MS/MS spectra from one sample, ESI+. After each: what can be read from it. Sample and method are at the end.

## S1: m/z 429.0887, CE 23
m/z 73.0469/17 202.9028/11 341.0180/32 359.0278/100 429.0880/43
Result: Reads as siloxane background ion. A better scan would help confirm this. Confidence 0.93. Retention 1479 s.

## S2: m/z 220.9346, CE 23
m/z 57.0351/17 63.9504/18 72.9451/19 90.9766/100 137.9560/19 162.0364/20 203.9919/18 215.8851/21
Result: Reads as inorganic or metal-containing ion. Confidence 0.65. The spectrum may be mixed. Retention 1480 s.

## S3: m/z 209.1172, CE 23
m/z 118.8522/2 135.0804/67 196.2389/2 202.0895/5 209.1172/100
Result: Ion C12H17O3+, likely [M+H]+ of C12H16O3; structure open. Confidence 0.76. Retention 1481 s.
Chance of each structure for C12H16O3 [M+H]+: ethyl 2-(4-methoxyphenyl)propanoate, CCOC(=O)C(C)c1ccc(OC)cc1 (14%) | none of these (86%)
Peak assignments: 209.1172: C12H17O3+ precursor | 135.0804: C9H11O+ (loss of C3H6O2)

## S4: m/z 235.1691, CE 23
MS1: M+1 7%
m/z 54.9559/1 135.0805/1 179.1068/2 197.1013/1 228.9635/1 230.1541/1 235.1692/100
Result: Best ion formula, uncertain: C15H23O2+. A better scan would help confirm this. Retention 1482 s.

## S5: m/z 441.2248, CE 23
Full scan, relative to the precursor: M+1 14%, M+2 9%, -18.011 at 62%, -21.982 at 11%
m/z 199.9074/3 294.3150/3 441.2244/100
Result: Best ion formula, uncertain: C24H34NaO6+. Another ion of the same compound would help confirm this. Retention 1482 s.

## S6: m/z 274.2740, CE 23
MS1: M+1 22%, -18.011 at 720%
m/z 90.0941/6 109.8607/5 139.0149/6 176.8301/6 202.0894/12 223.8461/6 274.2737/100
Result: Best ion formula, uncertain: C16H36NO2+. Retention 1483 s.

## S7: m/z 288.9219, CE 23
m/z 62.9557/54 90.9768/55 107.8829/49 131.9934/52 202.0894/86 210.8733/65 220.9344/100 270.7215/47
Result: Reads as inorganic or metal-containing ion. Confidence 0.65. Retention 1483 s.

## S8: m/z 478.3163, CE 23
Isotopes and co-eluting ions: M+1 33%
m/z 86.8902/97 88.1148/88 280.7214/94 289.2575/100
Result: Best ion formula, uncertain: C27H44NO6+. A better scan would help confirm this. Some main peaks are unassigned, so the spectrum may be mixed. Retention 1484 s.

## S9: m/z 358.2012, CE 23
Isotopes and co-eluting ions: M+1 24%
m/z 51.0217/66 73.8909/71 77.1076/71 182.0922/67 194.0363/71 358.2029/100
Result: Best ion formula, uncertain: C21H28NO4+. A better scan would help confirm this. Retention 1485 s.

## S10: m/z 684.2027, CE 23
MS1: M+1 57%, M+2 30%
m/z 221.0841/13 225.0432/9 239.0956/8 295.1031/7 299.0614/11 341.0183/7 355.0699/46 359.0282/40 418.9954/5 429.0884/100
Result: Reads as siloxane background ion. Confidence 0.95. Retention 1486 s.

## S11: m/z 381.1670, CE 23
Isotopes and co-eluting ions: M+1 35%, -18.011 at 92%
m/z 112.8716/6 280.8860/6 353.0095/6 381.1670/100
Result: Best ion formula, uncertain: C21H26NaO5+. Another ion of the same compound would help confirm this. Retention 1486 s.

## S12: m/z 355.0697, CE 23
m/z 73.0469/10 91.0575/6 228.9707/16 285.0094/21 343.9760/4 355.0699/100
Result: Reads as siloxane background ion. A better scan would help confirm this. Confidence 0.93. Retention 1486 s.

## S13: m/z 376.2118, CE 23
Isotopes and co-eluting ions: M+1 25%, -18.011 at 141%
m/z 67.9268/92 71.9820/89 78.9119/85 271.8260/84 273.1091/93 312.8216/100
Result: Best ion formula, uncertain: C21H30NO5+. A better scan would help confirm this. Some main peaks are unassigned, so the spectrum may be mixed. Retention 1487 s.

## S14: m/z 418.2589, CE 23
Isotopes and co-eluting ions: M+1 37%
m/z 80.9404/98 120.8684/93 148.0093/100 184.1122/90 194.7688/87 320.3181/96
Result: Best ion formula, uncertain: C24H36NO5+. Another ion of the same compound would help confirm this. Some main peaks are unassigned, so the spectrum may be mixed. Retention 1488 s.

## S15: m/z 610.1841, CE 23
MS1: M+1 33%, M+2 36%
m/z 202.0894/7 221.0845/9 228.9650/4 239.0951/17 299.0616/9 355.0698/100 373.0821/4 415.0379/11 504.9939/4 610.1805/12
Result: Reads as siloxane background ion. Confidence 0.95. Retention 1491 s.

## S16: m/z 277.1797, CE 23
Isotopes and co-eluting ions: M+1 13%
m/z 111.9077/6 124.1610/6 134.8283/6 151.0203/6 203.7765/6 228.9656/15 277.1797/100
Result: Best ion formula, uncertain: C17H25O3+. A better scan would help confirm this. Retention 1491 s.

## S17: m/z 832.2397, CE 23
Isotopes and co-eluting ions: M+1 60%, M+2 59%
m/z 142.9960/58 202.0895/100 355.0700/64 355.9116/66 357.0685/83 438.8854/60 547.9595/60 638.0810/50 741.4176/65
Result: Reads as siloxane background ion. A better scan would help confirm this. Confidence 0.93. Retention 1491 s.

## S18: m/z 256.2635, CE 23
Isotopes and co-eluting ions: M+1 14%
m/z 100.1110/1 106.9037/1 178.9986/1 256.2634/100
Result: Best ion formula, uncertain: C16H34NO+. Another ion of the same compound would help confirm this. Retention 1492 s.

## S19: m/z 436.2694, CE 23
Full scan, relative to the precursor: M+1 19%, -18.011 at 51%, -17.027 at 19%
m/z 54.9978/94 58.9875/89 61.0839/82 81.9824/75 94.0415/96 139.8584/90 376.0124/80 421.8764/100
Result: Best ion formula, uncertain: C24H38NO6+. A better scan would help confirm this. Some main peaks are unassigned, so the spectrum may be mixed. Retention 1492 s.

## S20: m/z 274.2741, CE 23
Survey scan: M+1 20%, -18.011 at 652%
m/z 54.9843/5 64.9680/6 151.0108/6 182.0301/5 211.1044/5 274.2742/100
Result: Best ion formula, uncertain: C16H36NO2+. Retention 1493 s.

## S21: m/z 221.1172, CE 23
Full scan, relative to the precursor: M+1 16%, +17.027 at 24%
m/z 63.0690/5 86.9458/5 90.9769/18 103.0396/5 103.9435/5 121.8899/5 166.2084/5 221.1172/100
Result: Best ion formula, uncertain: C13H17O3+. May be an in-source fragment. Retention 1493 s.

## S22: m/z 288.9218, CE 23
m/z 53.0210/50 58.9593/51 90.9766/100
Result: Reads as inorganic or metal-containing ion. A better scan would help confirm this. Confidence 0.78. Retention 1494 s.

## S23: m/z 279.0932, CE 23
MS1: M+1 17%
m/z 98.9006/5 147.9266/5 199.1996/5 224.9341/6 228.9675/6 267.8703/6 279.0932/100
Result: Best ion formula, uncertain: C18H16OP+. A better scan would help confirm this. Retention 1494 s.

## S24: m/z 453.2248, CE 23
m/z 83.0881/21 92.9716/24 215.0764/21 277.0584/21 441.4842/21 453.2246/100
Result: Best ion formula, uncertain: C25H34NaO6+. A better scan would help confirm this. Some main peaks are unassigned, so the spectrum may be mixed. Retention 1494 s.

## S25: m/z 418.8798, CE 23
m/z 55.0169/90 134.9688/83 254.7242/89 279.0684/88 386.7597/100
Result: Reads as inorganic or metal-containing ion. Confidence 0.65. The spectrum may be mixed. Retention 1494 s.

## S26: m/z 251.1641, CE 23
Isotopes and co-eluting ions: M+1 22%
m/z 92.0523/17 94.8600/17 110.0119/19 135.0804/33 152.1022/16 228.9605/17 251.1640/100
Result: Best ion formula, uncertain: C15H23O3+. Retention 1494 s.

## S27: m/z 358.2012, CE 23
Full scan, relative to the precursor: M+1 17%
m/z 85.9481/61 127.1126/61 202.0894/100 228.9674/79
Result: Best ion formula, uncertain: C21H28NO4+. A better scan would help confirm this. Some main peaks are unassigned, so the spectrum may be mixed. Retention 1496 s.

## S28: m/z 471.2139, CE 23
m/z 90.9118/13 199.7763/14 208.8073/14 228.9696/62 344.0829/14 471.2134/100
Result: Best ion formula, uncertain: C25H36KO6+. Confidence 0.60. Retention 1496 s.
Chance of each structure for C25H36O6 [M+K]+: hydrocortisone butyrate, CCCC(=O)OC1(C(=O)CO)CCC2C3CCC4=CC(=O)CCC4(C)C3C(O)CC21C (30%) | none of these (70%)

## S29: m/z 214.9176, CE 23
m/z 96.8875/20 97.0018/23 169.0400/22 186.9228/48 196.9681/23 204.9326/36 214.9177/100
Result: Reads as inorganic or metal-containing ion. Confidence 0.65. Retention 1497 s.

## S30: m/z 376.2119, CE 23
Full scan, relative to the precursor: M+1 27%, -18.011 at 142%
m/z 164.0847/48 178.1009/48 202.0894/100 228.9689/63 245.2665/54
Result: Best ion formula, uncertain: C21H30NO5+. A better scan would help confirm this. Some main peaks are unassigned, so the spectrum may be mixed. Retention 1498 s.

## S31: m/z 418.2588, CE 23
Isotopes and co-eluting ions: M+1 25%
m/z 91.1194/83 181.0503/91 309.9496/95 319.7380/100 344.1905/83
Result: Best ion formula, uncertain: C24H36NO5+. Another ion of the same compound would help confirm this. Some main peaks are unassigned, so the spectrum may be mixed. Retention 1498 s.

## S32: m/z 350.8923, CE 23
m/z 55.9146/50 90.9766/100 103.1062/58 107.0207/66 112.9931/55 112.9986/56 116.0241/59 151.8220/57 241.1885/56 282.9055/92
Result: Reads as inorganic or metal-containing ion. A better scan would help confirm this. Confidence 0.78. Retention 1498 s.

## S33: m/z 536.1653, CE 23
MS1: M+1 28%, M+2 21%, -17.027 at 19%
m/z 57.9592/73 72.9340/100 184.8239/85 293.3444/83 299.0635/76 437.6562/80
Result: Reads as siloxane background ion. A better scan would help confirm this. Confidence 0.93. Retention 1499 s.

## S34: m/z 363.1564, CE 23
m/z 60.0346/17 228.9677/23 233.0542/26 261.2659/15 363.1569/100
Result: Best ion formula, uncertain: C21H24NaO4+. Another ion of the same compound would help confirm this. Retention 1499 s.

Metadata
Source: Homo sapiens
MS platform: Thermo Orbitrap Exploris 240
Study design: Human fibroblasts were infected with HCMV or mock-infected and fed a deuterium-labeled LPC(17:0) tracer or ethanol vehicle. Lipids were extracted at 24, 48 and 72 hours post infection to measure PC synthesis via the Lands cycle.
Run details: treatment: HCMV infection (TB40/E-GFP); time: 72 hours post infection; material: cultured fibroblast cells; strain: HFF-hTERT fibroblasts
Dataset: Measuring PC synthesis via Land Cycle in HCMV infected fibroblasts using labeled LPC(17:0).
